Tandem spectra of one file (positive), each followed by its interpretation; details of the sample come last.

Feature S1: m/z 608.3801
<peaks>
103.0360=7.2
133.0853=12.3 (C6H13O3+)
309.1889=6.6 (C14H29O7+)
327.2011=3.2
353.2154=6.2
371.2314=3.7
397.2374=4.0
415.2540=3.0
441.2671=3.2
503.3001=4.1 (C22H47O12+)
547.3273=7.0 (C24H51O13+)
591.3572=100.0 (C26H55O14+)
592.3605=31.5
593.3667=4.8
608.3836=57.0 (precursor)
</peaks>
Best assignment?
[M+NH4]+ of C26H54O14, probably HO-PEG13-OH, OCCOCCOCCOCCOCCOCCOCCOCCOCCOCCOCCOCCOCCO. Estimated probability 0.75. Retention 6.1 min.
Chance of each structure for C26H54O14 [M+NH4]+: HO-PEG13-OH, OCCOCCOCCOCCOCCOCCOCCOCCOCCOCCOCCOCCOCCO (0.75); other (0.25)

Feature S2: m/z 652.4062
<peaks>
103.0378=5.4 (C4H7O3+)
133.0847=7.5 (C6H13O3+)
309.1884=5.8 (C14H29O7+)
353.2154=5.7 (C16H33O8+)
397.2381=4.9
591.3557=5.9 (C26H55O14+)
635.3826=100.0 (C28H59O15+)
636.3874=35.6
637.3884=5.1
652.4101=88.1 (precursor)
</peaks>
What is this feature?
[M+NH4]+ of C28H58O15, probably HO-PEG14-OH, OCCOCCOCCOCCOCCOCCOCCOCCOCCOCCOCCOCCOCCOCCO. Estimated probability 0.77. Retention 6.1 min.
Chance of each structure for C28H58O15 [M+NH4]+: HO-PEG14-OH, OCCOCCOCCOCCOCCOCCOCCOCCOCCOCCOCCOCCOCCOCCO (0.77); other (0.23)

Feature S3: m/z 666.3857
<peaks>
103.0369=35.0
133.0865=4.1
279.1409=2.9
309.1912=3.9
323.1697=6.4 (C14H27O8+)
353.2173=3.3
367.1962=4.6
397.2391=2.5
411.2257=2.6
441.2700=2.4
603.3624=2.8
605.3347=2.3
631.3478=2.5
649.3619=74.2 (C28H57O16+)
650.3678=22.9
651.3665=6.2
666.3893=100.0 (precursor)
</peaks>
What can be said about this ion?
Ion formula probably C28H60NO16+. Estimated probability 0.53. Retention 6.2 min.

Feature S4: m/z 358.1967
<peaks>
91.0458=1.1
103.0417=3.3 (C7H5N+•)
105.0623=2.4
107.0470=9.2
108.0518=2.3
115.0516=1.0
116.0584=1.1
119.0474=1.4 (C8H7O+)
121.0652=2.2
128.0603=0.9
129.0675=1.0
133.0804=2.4
134.0813=1.4 (C5H12NO3+)
135.0438=2.1 (C8H7O2+)
136.0510=1.1
143.0478=1.6 (C10H7O+)
144.0594=1.2
151.0770=6.8
152.0695=1.0
158.0777=1.5
162.0948=0.9
206.1159=3.3 (C12H16NO2+)
269.1194=1.5
281.1157=3.3 (C18H17O3+)
284.1552=1.0
285.1111=1.1 (C17H17O4+)
296.1411=2.4
297.1182=2.0
300.1300=1.2
312.1304=1.2
313.1432=0.9
315.1617=2.3
327.1560=25.3 (C20H23O4+)
328.1576=4.6
329.1738=1.4 (C20H25O4+)
358.2002=100.0 (precursor)
</peaks>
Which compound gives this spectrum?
Ion formula probably C21H28NO4+. Estimated probability 0.87. Retention 6.3 min.

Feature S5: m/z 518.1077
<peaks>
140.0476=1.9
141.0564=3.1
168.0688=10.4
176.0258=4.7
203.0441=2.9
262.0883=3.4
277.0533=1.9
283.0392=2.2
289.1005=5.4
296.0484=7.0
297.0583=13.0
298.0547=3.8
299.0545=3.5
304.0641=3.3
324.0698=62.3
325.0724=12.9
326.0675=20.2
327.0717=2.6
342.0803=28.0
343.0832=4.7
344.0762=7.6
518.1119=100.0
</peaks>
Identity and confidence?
The ion is C24H22ClFN3O7+. Retention 6.5 min.

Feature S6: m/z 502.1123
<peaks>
103.0371=15.3
285.0559=3.9
290.1093=5.5 (C17H18ClFN+)
291.1152=36.4
292.1154=5.7 (C15H18NO5+)
309.0602=3.2
326.0850=100.0
327.0883=16.9
328.0818=30.6
502.1158=66.6 (precursor)
</peaks>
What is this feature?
Tentatively Cc1n2c(c[n+]1C1OC(C(=O)[O-])C(O)C(O)C1O)CN=C(c1ccccc1F)c1cc(Cl)ccc1-2 (C24H21ClFN3O6, [M+H]+). Estimated probability 0.68. Retention 6.5 min.
Chance of each structure for C24H21ClFN3O6 [M+H]+: Cc1n2c(c[n+]1C1OC(C(=O)[O-])C(O)C(O)C1O)CN=C(c1ccccc1F)c1cc(Cl)ccc1-2 (0.68); other (0.32)

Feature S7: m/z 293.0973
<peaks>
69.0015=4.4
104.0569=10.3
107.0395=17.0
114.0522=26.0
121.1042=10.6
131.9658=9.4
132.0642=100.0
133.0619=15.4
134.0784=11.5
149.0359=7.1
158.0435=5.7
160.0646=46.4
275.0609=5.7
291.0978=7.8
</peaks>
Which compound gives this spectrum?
Likely EDTA, O=C(O)CN(CCN(CC(=O)O)CC(=O)O)CC(=O)O or a close isomer (C10H16N2O8, [M+H]+). Retention 6.6 min.

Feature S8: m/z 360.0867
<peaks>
109.0454=2.0
112.0907=1.1
117.0578=3.2
118.0624=1.0
123.0218=2.8
256.0205=1.0
258.0521=0.8
259.0391=2.6
269.0945=0.8
273.0580=27.2
274.0639=2.9
275.0562=6.9
286.0583=1.1
287.0708=5.2 (C10H16NaO8+)
288.0743=0.9
289.0518=2.0
297.0534=2.8
299.0612=2.9
301.0669=1.0
315.0816=1.2
316.0727=2.3
327.1335=1.3
331.0598=3.5 (C11H16NaO10+)
334.1323=1.2
342.0792=1.1
343.0546=0.9
344.0266=1.0
345.0689=0.8
358.2383=2.2
360.0897=100.0 (precursor)
</peaks>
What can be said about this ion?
Ion formula probably C12H19NNaO10+. Estimated probability 0.60. Retention 6.8 min.

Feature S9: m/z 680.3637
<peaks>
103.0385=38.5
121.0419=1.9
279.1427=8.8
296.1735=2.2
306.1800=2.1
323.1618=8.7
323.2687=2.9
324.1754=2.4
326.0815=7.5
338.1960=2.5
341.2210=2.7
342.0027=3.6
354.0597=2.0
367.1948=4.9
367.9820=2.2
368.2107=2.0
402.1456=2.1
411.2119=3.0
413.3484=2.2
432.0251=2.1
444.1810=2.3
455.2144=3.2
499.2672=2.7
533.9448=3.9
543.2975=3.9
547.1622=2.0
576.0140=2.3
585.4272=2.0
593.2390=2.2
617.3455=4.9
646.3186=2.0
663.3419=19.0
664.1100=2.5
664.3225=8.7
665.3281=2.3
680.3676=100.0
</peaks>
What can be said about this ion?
Losses from the precursor: NH3 to 663.3419. By mass alone: 103.0385 C4H7O3+. Retention 6.9 min.

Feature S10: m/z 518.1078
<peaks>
168.0607=2.0
270.0378=2.4
283.0359=2.2
288.0979=3.2
289.0971=5.3
296.0496=6.0
297.0598=9.9
299.0537=3.6
304.0556=3.9
308.0356=1.8
324.0680=59.5 (C18H12ClFN3+)
325.0661=10.2
326.0656=12.3
327.0581=4.4
342.0821=18.1
343.0829=4.4
344.0819=5.5
346.0081=1.8
515.8862=1.8
518.1097=100.0 (precursor)
</peaks>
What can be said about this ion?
[M+H]+ of C24H21ClFN3O7; a weak lead is 1-hydroxymidazolam beta-glucuronide, O=C(O)C1OC(OCc2ncc3n2-c2ccc(Cl)cc2C(c2ccccc2F)=NC3)C(O)C(O)C1O or something close to it. Estimated probability 0.63. Retention 7.0 min.
Chance of each structure for C24H21ClFN3O7 [M+H]+: 1-hydroxymidazolam beta-glucuronide, O=C(O)C1OC(OCc2ncc3n2-c2ccc(Cl)cc2C(c2ccccc2F)=NC3)C(O)C(O)C1O (0.63); 4-hydroxymidazolam beta-glucuronide, Cc1ncc2n1-c1ccc(Cl)cc1C(c1ccccc1F)=NC2OC1OC(C(=O)O)C(O)C(O)C1O (0.05); other (0.32)

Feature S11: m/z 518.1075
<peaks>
261.0802=3.0
262.1046=3.3
277.0555=2.6
283.0303=2.6
288.0964=3.1
289.1009=5.6
296.0570=7.3
297.0577=13.5 (C17H11ClFN2+)
298.0600=3.5
299.0487=5.0
304.0572=2.5
324.0646=70.8
325.0800=4.8
326.0643=19.5
342.0778=38.3 (C18H14ClFN3O+)
343.0817=8.7
344.0782=6.4
345.0656=2.4
518.1100=100.0 (precursor)
</peaks>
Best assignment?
[M+H]+ of C24H21ClFN3O7; a weak lead is 1-hydroxymidazolam beta-glucuronide, O=C(O)C1OC(OCc2ncc3n2-c2ccc(Cl)cc2C(c2ccccc2F)=NC3)C(O)C(O)C1O or something close to it. This scan alone may not settle the call. Estimated probability 0.61. Retention 7.1 min.
Chance of each structure for C24H21ClFN3O7 [M+H]+: 1-hydroxymidazolam beta-glucuronide, O=C(O)C1OC(OCc2ncc3n2-c2ccc(Cl)cc2C(c2ccccc2F)=NC3)C(O)C(O)C1O (0.61); 4-hydroxymidazolam beta-glucuronide, Cc1ncc2n1-c1ccc(Cl)cc1C(c1ccccc1F)=NC2OC1OC(C(=O)O)C(O)C(O)C1O (0.05); other (0.34)

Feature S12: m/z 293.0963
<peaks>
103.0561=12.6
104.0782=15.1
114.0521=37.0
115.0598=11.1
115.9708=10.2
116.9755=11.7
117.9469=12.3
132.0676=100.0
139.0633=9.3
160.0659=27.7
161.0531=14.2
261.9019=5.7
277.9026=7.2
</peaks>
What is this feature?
The ion is C10H17N2O8+. This scan alone may not settle the call. Retention 7.2 min.

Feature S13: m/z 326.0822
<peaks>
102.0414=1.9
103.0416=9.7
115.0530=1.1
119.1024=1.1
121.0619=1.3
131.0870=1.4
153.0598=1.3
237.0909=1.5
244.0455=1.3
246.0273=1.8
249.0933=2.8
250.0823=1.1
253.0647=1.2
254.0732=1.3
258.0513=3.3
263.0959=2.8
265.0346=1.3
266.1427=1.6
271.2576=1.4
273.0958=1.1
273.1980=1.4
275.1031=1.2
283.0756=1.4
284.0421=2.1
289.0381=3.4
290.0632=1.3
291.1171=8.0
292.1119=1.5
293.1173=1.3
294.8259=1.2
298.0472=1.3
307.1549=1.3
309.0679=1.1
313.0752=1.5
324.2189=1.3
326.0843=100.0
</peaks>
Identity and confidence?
Tentatively Midazolam, Cc1ncc2n1-c1ccc(Cl)cc1C(c1ccccc1F)=NC2 (C18H13ClFN3, [M+H]+). Retention 7.2 min.

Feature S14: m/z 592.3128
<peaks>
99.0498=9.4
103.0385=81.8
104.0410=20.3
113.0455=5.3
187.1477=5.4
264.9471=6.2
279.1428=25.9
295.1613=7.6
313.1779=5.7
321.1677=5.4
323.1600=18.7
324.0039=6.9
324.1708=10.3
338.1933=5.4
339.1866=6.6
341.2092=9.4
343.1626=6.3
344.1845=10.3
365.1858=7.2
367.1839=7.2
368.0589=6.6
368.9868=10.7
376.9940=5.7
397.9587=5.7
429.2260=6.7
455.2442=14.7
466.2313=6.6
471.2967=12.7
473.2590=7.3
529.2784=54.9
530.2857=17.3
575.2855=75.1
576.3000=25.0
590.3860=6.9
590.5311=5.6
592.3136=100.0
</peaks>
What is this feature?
Losses from the precursor: NH3 to 575.2855. By mass alone: 103.0385 C4H7O3+. Retention 7.3 min.

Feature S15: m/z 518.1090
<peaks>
139.0188=3.9 (C7H4FO2+)
255.1000=4.0
259.0383=3.0
260.0843=3.5
262.0919=7.1 (C10H16NO7+)
263.0134=3.0
269.0921=3.3
271.0747=5.3
273.0596=7.4
284.0337=3.6
290.0930=4.5
296.0421=9.9
297.0563=24.1 (C17H11ClFN2+)
297.7378=3.0
299.0707=3.9 (C17H12FO4+)
301.0314=3.5 (C15H9O7+)
303.0612=3.0
306.0710=4.4
309.0502=3.1
324.0703=82.4
324.2640=3.9
325.0694=6.4
326.0646=12.7
342.0749=52.3
343.0950=6.6
344.0715=11.1 (C21H11FNO3+)
345.1315=3.3 (C19H21O6+)
346.0034=5.0
357.1008=3.8
383.9617=3.3
462.2660=5.2
463.2776=5.6
498.2834=3.1
503.3351=3.4
515.7252=3.9
518.1129=100.0 (precursor)
</peaks>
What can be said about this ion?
Ion formula probably C24H22ClFN3O7+. Estimated probability 0.58. Retention 7.3 min.
Chance of each structure for C24H21ClFN3O7 [M+H]+: 1-hydroxymidazolam beta-glucuronide, O=C(O)C1OC(OCc2ncc3n2-c2ccc(Cl)cc2C(c2ccccc2F)=NC3)C(O)C(O)C1O (0.38); O=C(O)C1OC(OCc2cnc3n2-c2ccc(Cl)cc2C(c2ccccc2F)=NC3)C(O)C(O)C1O (0.08); 4-hydroxymidazolam beta-glucuronide, Cc1ncc2n1-c1ccc(Cl)cc1C(c1ccccc1F)=NC2OC1OC(C(=O)O)C(O)C(O)C1O (0.07); other (0.47)

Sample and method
Organism: Homo sapiens
Instrument: micrOTOF-Q II
Study: Study on the metabolomics and lipidomics approach of cells infected by SARS-CoV-2 virus
Keywords: mass spectrometry, metabolomics, lipidomics, SARS-CoV-2
MassIVE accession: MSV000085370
